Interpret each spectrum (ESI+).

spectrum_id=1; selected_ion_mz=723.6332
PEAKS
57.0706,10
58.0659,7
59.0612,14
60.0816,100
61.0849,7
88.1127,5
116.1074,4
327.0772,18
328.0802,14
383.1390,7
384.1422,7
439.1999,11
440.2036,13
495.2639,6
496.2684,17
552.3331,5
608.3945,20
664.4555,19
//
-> Small ions: 60.0816 C3H10N+, 59.0612 C2H7N2+, 58.0659 C3H8N+, 57.0706 C4H9+. The spectrum may be mixed. Eluted at 13.9 min. Energy setting: 40.

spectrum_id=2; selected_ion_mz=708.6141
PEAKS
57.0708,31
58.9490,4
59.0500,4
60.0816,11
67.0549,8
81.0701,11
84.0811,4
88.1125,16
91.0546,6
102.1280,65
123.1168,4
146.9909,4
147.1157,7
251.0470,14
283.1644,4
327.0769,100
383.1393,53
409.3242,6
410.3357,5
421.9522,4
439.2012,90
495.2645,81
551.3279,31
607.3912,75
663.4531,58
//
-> Tentative composition C43H82NO6+. The call may need more than this one scan. Some main peaks are unassigned, so the spectrum may be mixed. The spectrum may be mixed. Eluted at 13.9 min. Energy setting: 40.

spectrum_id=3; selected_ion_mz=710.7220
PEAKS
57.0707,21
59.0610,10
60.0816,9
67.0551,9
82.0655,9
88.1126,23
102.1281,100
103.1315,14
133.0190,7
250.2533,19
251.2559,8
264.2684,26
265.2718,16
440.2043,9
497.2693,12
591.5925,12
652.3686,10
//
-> Small ions: 102.1281 C6H16N+, 88.1126 C5H14N+, 82.0655 C5H8N+, 67.0551 C5H7+, 60.0816 C3H10N+, 59.0610 C2H7N2+, 57.0707 C4H9+. Eluted at 13.9 min. Energy setting: 40.

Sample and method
Species: Mus musculus
Acquired on: Thermo Q Exactive Plus Orbitrap
Method: positive ion mode, reversed phase C18
Treatment: sham surgery (control)
Genotype: Fgf21 floxed control (wild type)
Material: heart
Time: 2 weeks post-surgery
Sample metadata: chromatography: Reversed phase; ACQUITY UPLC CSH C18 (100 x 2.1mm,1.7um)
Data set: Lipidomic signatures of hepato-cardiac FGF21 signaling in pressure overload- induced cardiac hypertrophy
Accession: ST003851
